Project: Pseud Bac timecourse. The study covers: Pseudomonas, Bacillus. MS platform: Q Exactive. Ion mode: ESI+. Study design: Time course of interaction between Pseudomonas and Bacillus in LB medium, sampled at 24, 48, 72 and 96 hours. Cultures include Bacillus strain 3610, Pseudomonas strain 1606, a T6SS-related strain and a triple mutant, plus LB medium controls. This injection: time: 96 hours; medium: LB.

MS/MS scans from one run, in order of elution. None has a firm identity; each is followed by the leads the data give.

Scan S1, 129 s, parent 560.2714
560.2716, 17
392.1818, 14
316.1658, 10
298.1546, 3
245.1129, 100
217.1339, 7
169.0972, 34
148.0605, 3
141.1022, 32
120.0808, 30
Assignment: Likely CC(N)C(=O)N1CCCC1C(=O)NC(Cc1ccccc1)C(=O)N1CCCC1C(=O)NC(CCC(=O)O)C(=O)O or a close isomer (C27H37N5O8, [M+H]+). Likely class: Polypeptides. (p = 0.77).
Chance of each structure for C27H37N5O8 [M+H]+: CC(N)C(=O)N1CCCC1C(=O)NC(Cc1ccccc1)C(=O)N1CCCC1C(=O)NC(CCC(=O)O)C(=O)O: 0.77; something else: 0.23
Peaks: m/z 120.0808 C8H10N+; m/z 141.1022 C7H13N2O+; m/z 169.0972 C8H13N2O2+; m/z 217.1339 C13H17N2O+; m/z 245.1129 C10H17N2O5+; m/z 316.1658 C17H22N3O3+; m/z 392.1818 C19H26N3O6+; m/z 560.2716 C27H38N5O8+ precursor

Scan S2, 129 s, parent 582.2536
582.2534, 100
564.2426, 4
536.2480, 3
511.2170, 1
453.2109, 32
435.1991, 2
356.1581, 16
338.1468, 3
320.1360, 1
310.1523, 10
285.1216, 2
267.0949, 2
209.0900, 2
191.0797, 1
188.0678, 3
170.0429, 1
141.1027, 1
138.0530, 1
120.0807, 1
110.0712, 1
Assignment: Likely CC(N)C(=O)N1CCCC1C(=O)NC(Cc1ccccc1)C(=O)N1CCCC1C(=O)NC(CCC(=O)O)C(=O)O or a close isomer (C27H37N5O8, [M+Na]+). (p = 0.74).
Chance of each structure for C27H37N5O8 [M+Na]+: CC(N)C(=O)N1CCCC1C(=O)NC(Cc1ccccc1)C(=O)N1CCCC1C(=O)NC(CCC(=O)O)C(=O)O: 0.74; something else: 0.26
Peaks: m/z 188.0678 C9H11NNaO2+; m/z 191.0797 C8H12N2NaO2+; m/z 209.0900 C8H14N2NaO3+; m/z 267.0949 C10H16N2NaO5+; m/z 285.1216 C14H18N2NaO3+; m/z 453.2109 C22H30N4NaO5+; m/z 536.2480 C26H35N5NaO6+ loss of CH2O2; m/z 564.2426 C27H35N5NaO7+ loss of H2O; m/z 582.2534 C27H37N5NaO8+ precursor

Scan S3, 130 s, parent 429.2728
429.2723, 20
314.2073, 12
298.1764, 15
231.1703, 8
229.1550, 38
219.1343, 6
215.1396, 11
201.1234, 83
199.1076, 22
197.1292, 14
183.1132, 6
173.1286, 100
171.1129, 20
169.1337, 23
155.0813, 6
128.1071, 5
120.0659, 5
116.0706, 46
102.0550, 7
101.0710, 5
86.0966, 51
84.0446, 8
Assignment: C20H37N4O6+; most likely C20H36N4O6 as [M+H]+. No structure assigned. (p = 0.81).
Peaks: m/z 84.0446 C4H6NO+; m/z 86.0966 C5H12N+; m/z 101.0710 C4H9N2O+; m/z 102.0550 C4H8NO2+; m/z 116.0706 C5H10NO2+; m/z 120.0659 C4H10NO3+; m/z 128.1071 C7H14NO+; m/z 155.0813 C7H11N2O2+; m/z 169.1337 C9H17N2O+; m/z 171.1129 C8H15N2O2+; m/z 173.1286 C8H17N2O2+; m/z 183.1132 C9H15N2O2+; m/z 197.1292 C10H17N2O2+; m/z 199.1076 C9H15N2O3+; m/z 201.1234 C9H17N2O3+; m/z 215.1396 C10H19N2O3+; m/z 219.1343 C9H19N2O4+; m/z 229.1550 C11H21N2O3+; m/z 231.1703 C11H23N2O3+; m/z 298.1764 C14H24N3O4+; m/z 314.2073 C15H28N3O4+; m/z 429.2723 C20H37N4O6+ precursor

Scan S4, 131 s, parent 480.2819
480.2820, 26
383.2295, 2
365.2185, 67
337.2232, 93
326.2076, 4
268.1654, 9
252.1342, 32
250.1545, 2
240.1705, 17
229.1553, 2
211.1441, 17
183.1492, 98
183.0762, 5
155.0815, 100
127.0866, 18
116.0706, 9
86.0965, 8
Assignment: [M+H]+ of C23H37N5O6; a weak lead is CCC(C)C(NC(=O)C1CCCN1C(=O)CNC(=O)C1CCCN1)C(=O)N1CCCC1C(=O)O or something close to it. Likely class: Polypeptides. (p = 0.57).
Chance of each structure for C23H37N5O6 [M+H]+: CCC(C)C(NC(=O)C1CCCN1C(=O)CNC(=O)C1CCCN1)C(=O)N1CCCC1C(=O)O: 0.57; CC(C)CC(NC(=O)C1CCCN1C(=O)CNC(=O)C1CCCN1)C(=O)N1CCCC1C(=O)O (in silico): 0.03; something else: 0.40
Peaks: m/z 86.0965 C5H12N+; m/z 116.0706 C5H10NO2+; m/z 127.0866 C6H11N2O+; m/z 155.0815 C7H11N2O2+; m/z 183.0762 C8H11N2O3+; m/z 183.1492 C10H19N2O+; m/z 211.1441 C11H19N2O2+; m/z 240.1705 C12H22N3O2+; m/z 252.1342 C12H18N3O3+; m/z 268.1654 C13H22N3O3+; m/z 337.2232 C17H29N4O3+; m/z 365.2185 C18H29N4O4+; m/z 480.2820 C23H38N5O6+ precursor

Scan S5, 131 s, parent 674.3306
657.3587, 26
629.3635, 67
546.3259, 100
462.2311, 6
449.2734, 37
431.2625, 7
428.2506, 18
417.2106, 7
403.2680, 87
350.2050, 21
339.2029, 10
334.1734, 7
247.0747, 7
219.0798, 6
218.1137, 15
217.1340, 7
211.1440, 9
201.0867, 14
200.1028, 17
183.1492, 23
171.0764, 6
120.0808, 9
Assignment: Small ions: 171.0764 C7H11N2O3+, 120.0808 C8H10N+.

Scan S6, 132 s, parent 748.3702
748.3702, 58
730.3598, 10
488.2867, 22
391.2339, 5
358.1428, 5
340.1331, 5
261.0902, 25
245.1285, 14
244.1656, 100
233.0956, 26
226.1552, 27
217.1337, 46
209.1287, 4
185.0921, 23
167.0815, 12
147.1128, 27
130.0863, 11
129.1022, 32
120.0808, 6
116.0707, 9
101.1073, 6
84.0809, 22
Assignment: Likely CSCCC(NC(=O)C(N)CCC(=O)O)C(=O)N1CCCC1C(=O)NC(Cc1ccccc1)C(=O)N1CCCC1C(=O)NC(CCCCN)C(=O)O or a close isomer (C35H53N7O9S, [M+H]+). (p = 0.78).
Chance of each structure for C35H53N7O9S [M+H]+: CSCCC(NC(=O)C(N)CCC(=O)O)C(=O)N1CCCC1C(=O)NC(Cc1ccccc1)C(=O)N1CCCC1C(=O)NC(CCCCN)C(=O)O: 0.78; something else: 0.22
Peaks: m/z 84.0809 C5H10N+; m/z 101.1073 C5H13N2+; m/z 116.0707 C5H10NO2+; m/z 120.0808 C8H10N+; m/z 129.1022 C6H13N2O+; m/z 130.0863 C6H12NO2+; m/z 147.1128 C6H15N2O2+; m/z 167.0815 C8H11N2O2+; m/z 185.0921 C8H13N2O3+; m/z 209.1287 C11H17N2O2+; m/z 217.1337 C13H17N2O+; m/z 226.1552 C11H20N3O2+; m/z 244.1656 C11H22N3O3+; m/z 245.1285 C14H17N2O2+; m/z 730.3598 C35H52N7O8S+ loss of H2O; m/z 748.3702 C35H54N7O9S+ precursor

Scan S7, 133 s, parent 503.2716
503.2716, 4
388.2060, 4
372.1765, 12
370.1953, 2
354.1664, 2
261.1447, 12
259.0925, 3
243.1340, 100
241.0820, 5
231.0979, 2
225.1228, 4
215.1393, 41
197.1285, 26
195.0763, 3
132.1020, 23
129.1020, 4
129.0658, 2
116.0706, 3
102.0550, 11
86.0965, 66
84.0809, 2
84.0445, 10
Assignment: [M+H]+ of C22H38N4O9; a weak lead is CC(C)CC(N)C(=O)NC(CCC(=O)O)C(=O)NC(CCC(=O)O)C(=O)NC(CC(C)C)C(=O)O or something close to it. Likely class: Polypeptides. (p = 0.52).
Chance of each structure for C22H38N4O9 [M+H]+: CC(C)CC(N)C(=O)NC(CCC(=O)O)C(=O)NC(CCC(=O)O)C(=O)NC(CC(C)C)C(=O)O: 0.34; something else: 0.66
Peaks: m/z 84.0445 C4H6NO+; m/z 86.0965 C5H12N+; m/z 102.0550 C4H8NO2+; m/z 132.1020 C6H14NO2+; m/z 197.1285 C10H17N2O2+; m/z 215.1393 C10H19N2O3+; m/z 225.1228 C11H17N2O3+; m/z 241.0820 C10H13N2O5+; m/z 243.1340 C11H19N2O4+; m/z 261.1447 C11H21N2O5+; m/z 372.1765 C16H26N3O7+; m/z 503.2716 C22H39N4O9+ precursor

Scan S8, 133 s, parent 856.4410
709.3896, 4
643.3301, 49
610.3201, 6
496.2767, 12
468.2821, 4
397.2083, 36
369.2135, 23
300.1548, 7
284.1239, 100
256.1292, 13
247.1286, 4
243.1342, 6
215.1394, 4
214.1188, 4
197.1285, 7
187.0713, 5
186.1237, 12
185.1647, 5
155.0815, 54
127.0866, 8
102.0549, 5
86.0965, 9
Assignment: C37H62N9O14+; most likely C37H61N9O14 as [M+H]+. No structure assigned. Likely class: Carboxylic acids and derivatives. (p = 0.81).
Peaks: m/z 86.0965 C5H12N+; m/z 102.0549 C4H8NO2+; m/z 127.0866 C6H11N2O+; m/z 155.0815 C7H11N2O2+; m/z 185.1647 C10H21N2O+; m/z 186.1237 C8H16N3O2+; m/z 187.0713 C7H11N2O4+; m/z 197.1285 C10H17N2O2+; m/z 214.1188 C9H16N3O3+; m/z 243.1342 C11H19N2O4+; m/z 247.1286 C10H19N2O5+; m/z 256.1292 C11H18N3O4+; m/z 284.1239 C12H18N3O5+; m/z 300.1548 C13H22N3O5+

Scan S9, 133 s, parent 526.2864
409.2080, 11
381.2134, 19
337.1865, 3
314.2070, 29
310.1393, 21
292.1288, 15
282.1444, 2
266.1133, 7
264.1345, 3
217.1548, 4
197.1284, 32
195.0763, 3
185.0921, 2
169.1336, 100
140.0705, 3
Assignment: C24H40N5O8+; most likely C24H39N5O8 as [M+H]+. No structure assigned. (p = 0.89).
Chance of each structure for C24H39N5O8 [M+H]+: CC(C)C(NC(=O)C(NC(=O)C1CCCN1C(=O)C(NC(=O)C1CCC(=O)N1)C(C)O)C(C)C)C(=O)O (in silico): 0.15; something else: 0.85
Peaks: m/z 169.1336 C9H17N2O+; m/z 197.1284 C10H17N2O2+; m/z 217.1548 C10H21N2O3+; m/z 266.1133 C12H16N3O4+; m/z 292.1288 C14H18N3O4+; m/z 310.1393 C14H20N3O5+; m/z 314.2070 C15H28N3O4+; m/z 381.2134 C18H29N4O5+; m/z 409.2080 C19H29N4O6+

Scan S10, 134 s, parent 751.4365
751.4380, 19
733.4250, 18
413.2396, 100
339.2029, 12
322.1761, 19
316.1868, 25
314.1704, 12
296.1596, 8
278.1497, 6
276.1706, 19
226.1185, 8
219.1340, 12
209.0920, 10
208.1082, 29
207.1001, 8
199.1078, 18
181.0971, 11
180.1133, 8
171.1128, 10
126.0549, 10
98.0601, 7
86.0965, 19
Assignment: Neutral losses: H2O to 733.4250. Small ions: 171.1128 C8H15N2O2+, 126.0549 C6H8NO2+, 98.0601 C5H8NO+, 86.0965 C5H12N+. Possible markers: 86.0965 (leucine or isoleucine immonium).

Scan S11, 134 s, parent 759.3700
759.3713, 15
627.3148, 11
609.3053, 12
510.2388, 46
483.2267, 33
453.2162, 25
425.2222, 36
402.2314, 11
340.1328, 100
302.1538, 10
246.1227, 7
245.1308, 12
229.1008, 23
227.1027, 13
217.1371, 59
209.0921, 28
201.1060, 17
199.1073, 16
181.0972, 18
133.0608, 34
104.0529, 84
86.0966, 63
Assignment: Best ion formula, uncertain: C32H55N8O11S+. (p = 0.64).
Chance of each structure for C32H54N8O11S [M+H]+: CSCCC(NC(=O)C1CCCN1C(=O)C(N)CCC(=O)O)C(=O)NC(CC(C)C)C(=O)NCC(=O)NC(C(=O)NC(CC(N)=O)C(=O)O)C(C)C (in silico): 0.16; something else: 0.84
Peaks: m/z 86.0966 C5H12N+; m/z 104.0529 C4H10NS+; m/z 133.0608 C4H9N2O3+; m/z 199.1073 C9H15N2O3+; m/z 217.1371 C10H21N2OS+; m/z 759.3713 C32H55N8O11S+ precursor

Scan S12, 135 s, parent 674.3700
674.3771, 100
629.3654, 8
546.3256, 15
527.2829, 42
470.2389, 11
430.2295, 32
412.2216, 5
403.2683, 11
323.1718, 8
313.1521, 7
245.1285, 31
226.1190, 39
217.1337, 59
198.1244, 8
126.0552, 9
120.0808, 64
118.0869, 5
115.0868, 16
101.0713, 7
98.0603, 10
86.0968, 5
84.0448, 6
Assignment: Small ions: 126.0552 C6H8NO2+, 120.0808 C8H10N+, 118.0869 C5H12NO2+, 115.0868 C5H11N2O+, 101.0713 C4H9N2O+, 98.0603 C5H8NO+, 86.0968 C5H12N+, 84.0448 C4H6NO+. Possible markers: 120.0808 (phenylalanine immonium).

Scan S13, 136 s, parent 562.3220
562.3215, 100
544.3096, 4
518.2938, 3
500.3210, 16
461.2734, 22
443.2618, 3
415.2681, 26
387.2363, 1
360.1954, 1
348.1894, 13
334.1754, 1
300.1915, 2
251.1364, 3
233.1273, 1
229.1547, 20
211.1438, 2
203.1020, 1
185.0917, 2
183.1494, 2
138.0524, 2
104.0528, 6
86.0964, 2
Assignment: [M+Na]+ of C26H45N5O7; a weak lead is CCC(C)C(N)C(=O)N1CCCC1C(=O)N1CCCC1C(=O)NC(CC(C)C)C(=O)NC(C(=O)O)C(C)O or something close to it. Likely class: Polypeptides. (p = 0.52).
Chance of each structure for C26H45N5O7 [M+Na]+: CCC(C)C(N)C(=O)N1CCCC1C(=O)N1CCCC1C(=O)NC(CC(C)C)C(=O)NC(C(=O)O)C(C)O: 0.26; CCC(C)C(N)C(=O)N1CCCC1C(=O)N1CCCC1C(=O)NC(C(=O)NC(C(=O)O)C(C)O)C(C)CC (in silico): 0.05; CC(C)CC(N)C(=O)N1CCCC1C(=O)N1CCCC1C(=O)NC(CC(C)C)C(=O)NC(C(=O)O)C(C)O (in silico): 0.03; CCC(C)C(NC(=O)C1CCCN1C(=O)C1CCCN1C(=O)C(N)CC(C)C)C(=O)NC(C(=O)O)C(C)O (in silico): 0.03; something else: 0.63
Peaks: m/z 86.0964 C5H12N+; m/z 138.0524 C5H9NNaO2+; m/z 183.1494 C10H19N2O+; m/z 185.0917 C8H13N2O3+; m/z 203.1020 C8H15N2O4+; m/z 211.1438 C11H19N2O2+; m/z 229.1547 C11H21N2O3+; m/z 251.1364 C11H20N2NaO3+; m/z 300.1915 C14H26N3O4+; m/z 360.1954 C24H26NO2+; m/z 443.2618 C22H36N4NaO4+; m/z 461.2734 C22H38N4NaO5+; m/z 500.3210 C25H43N5NaO4+ loss of CH2O3; m/z 518.2938 C24H41N5NaO6+ loss of C2H4O; m/z 544.3096 C26H43N5NaO6+ loss of H2O; m/z 562.3215 C26H45N5NaO7+ precursor

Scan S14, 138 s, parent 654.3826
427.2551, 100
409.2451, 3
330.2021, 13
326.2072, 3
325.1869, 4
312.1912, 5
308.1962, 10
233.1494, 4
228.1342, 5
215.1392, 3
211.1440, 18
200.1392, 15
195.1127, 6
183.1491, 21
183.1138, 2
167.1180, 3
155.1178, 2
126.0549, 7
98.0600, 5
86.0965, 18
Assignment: [M+H]+ of C30H51N7O9; a weak lead is CCC(C)C(NC(=O)C(N)CC(N)=O)C(=O)N1CCCC1C(=O)N1CCCC1C(=O)NC(CC(C)C)C(=O)NC(C(=O)O)C(C)O or something close to it. Likely class: Polypeptides. (p = 0.51).
Chance of each structure for C30H51N7O9 [M+H]+: CCC(C)C(NC(=O)C(N)CC(N)=O)C(=O)N1CCCC1C(=O)N1CCCC1C(=O)NC(CC(C)C)C(=O)NC(C(=O)O)C(C)O: 0.51; CC(C)CC(NC(=O)C1CCCN1C(=O)C1CCCN1C(=O)C(CC(C)C)NC(=O)C(N)CC(N)=O)C(=O)NC(C(=O)O)C(C)O: 0.06; CCC(C)C(NC(=O)C1CCCN1C(=O)C1CCCN1C(=O)C(NC(=O)C(N)CC(N)=O)C(C)CC)C(=O)NC(C(=O)O)C(C)O (in silico): 0.03; something else: 0.40
Peaks: m/z 86.0965 C5H12N+; m/z 98.0600 C5H8NO+; m/z 126.0549 C6H8NO2+; m/z 183.1491 C10H19N2O+; m/z 195.1127 C10H15N2O2+; m/z 200.1392 C9H18N3O2+; m/z 211.1440 C11H19N2O2+; m/z 228.1342 C10H18N3O3+; m/z 233.1494 C10H21N2O4+; m/z 308.1962 C16H26N3O3+; m/z 312.1912 C15H26N3O4+; m/z 330.2021 C15H28N3O5+; m/z 427.2551 C20H35N4O6+

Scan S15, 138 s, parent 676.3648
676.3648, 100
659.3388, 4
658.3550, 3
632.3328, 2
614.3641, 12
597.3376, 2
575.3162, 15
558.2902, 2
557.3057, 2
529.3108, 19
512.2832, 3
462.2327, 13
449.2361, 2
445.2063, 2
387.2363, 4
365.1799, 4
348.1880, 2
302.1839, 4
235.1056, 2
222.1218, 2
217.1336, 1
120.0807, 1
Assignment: [M+Na]+ of C30H51N7O9; a weak lead is CCC(C)C(NC(=O)C(N)CC(N)=O)C(=O)N1CCCC1C(=O)N1CCCC1C(=O)NC(CC(C)C)C(=O)NC(C(=O)O)C(C)O or something close to it. Likely class: Polypeptides. (p = 0.53).
Chance of each structure for C30H51N7O9 [M+Na]+: CCC(C)C(NC(=O)C(N)CC(N)=O)C(=O)N1CCCC1C(=O)N1CCCC1C(=O)NC(CC(C)C)C(=O)NC(C(=O)O)C(C)O: 0.53; CC(C)CC(NC(=O)C1CCCN1C(=O)C1CCCN1C(=O)C(CC(C)C)NC(=O)C(N)CC(N)=O)C(=O)NC(C(=O)O)C(C)O: 0.07; something else: 0.40
Peaks: m/z 120.0807 C8H10N+; m/z 217.1336 C13H17N2O+; m/z 222.1218 C9H17N3NaO2+; m/z 235.1056 C10H16N2NaO3+; m/z 302.1839 C15H25N3NaO2+; m/z 557.3057 C26H42N6NaO6+; m/z 575.3162 C26H44N6NaO7+; m/z 597.3376 C29H46N6NaO6+ loss of CH5NO3; m/z 614.3641 C29H49N7NaO6+ loss of CH2O3; m/z 658.3550 C30H49N7NaO8+ loss of H2O; m/z 659.3388 C30H48N6NaO9+ loss of NH3; m/z 676.3648 C30H51N7NaO9+ precursor
